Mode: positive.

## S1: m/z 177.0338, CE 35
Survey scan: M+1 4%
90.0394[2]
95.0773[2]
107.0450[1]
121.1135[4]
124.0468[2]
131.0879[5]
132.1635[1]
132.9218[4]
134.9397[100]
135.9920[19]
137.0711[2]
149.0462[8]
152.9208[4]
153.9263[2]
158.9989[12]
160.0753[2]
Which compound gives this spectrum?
Likely inorganic or metal-containing ion. A better scan would help confirm this. Retention time: 10.6 min.

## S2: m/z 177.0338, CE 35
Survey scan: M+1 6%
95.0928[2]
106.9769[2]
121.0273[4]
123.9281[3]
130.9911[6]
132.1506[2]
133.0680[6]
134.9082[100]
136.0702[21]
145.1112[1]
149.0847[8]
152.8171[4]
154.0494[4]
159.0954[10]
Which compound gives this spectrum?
Likely inorganic or metal-containing ion. Retention time: 10.6 min.

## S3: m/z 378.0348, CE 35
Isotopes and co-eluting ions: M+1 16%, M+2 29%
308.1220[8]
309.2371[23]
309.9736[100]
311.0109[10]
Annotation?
Likely inorganic or metal-containing ion. A better scan would help confirm this. Retention time: 10.6 min.

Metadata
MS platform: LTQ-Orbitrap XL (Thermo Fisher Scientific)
Sample metadata: blank injection
Project: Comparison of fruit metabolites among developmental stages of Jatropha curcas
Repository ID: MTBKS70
